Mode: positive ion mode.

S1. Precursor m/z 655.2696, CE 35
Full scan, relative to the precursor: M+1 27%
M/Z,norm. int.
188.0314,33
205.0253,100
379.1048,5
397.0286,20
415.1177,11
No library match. No confident formula. tR 2013 s.

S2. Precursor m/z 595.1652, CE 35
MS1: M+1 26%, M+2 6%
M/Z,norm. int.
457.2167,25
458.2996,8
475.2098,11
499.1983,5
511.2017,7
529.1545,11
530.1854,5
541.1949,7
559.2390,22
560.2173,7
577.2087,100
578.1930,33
Tentative composition C27H31O15+. This scan alone may not settle the call. Much of the strong signal is not assigned to this ion. tR 2040 s.

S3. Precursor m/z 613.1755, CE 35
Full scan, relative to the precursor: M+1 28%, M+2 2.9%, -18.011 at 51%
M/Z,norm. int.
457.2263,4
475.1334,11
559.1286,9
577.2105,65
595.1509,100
Tentative composition C27H33O16+. This ion alone may not settle the call. Much of the strong signal is not assigned to this ion. tR 2042 s.

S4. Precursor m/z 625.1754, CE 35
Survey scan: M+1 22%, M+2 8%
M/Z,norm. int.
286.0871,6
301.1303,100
Tentative composition C28H33O16+. This scan alone may not settle the call. tR 2055 s.

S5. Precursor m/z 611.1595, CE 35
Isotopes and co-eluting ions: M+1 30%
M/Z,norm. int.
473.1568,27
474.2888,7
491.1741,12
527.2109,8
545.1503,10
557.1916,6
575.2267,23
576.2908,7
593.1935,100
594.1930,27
Tentative composition C27H31O16+. This scan alone may not settle the call. Much of the strong signal is not assigned to this ion. tR 2100 s.

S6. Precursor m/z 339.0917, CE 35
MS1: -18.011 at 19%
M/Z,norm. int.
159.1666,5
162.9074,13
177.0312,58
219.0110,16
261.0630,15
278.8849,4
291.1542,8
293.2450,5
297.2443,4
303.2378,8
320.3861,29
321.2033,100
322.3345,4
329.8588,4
Tentative composition C12H19O11+. This scan alone may not settle the call. Much of the strong signal is not assigned to this ion. tR 2108 s.

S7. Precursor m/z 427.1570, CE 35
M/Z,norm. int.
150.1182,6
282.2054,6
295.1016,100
Tentative composition C18H28NaO10+. This scan alone may not settle the call. The spectrum may be mixed. tR 2121 s.
Peaks: m/z 295.1016 C11H19O9+

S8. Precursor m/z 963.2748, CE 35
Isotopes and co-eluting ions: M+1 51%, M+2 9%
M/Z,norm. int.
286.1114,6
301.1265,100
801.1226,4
Tentative composition C44H51O24+. This scan alone may not settle the call. tR 2141 s.

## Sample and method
Listed for the study as a whole: Petroselinum crispum, blank sample
Acquired on: LTQ-FT (Thermo Fisher Scientific)
Run details: treatment: cultivation shelf grown; cultivar: Paramount; tissue: shoot; organism: Petroselinum crispum
Dataset: LC-MS analysis of parsley
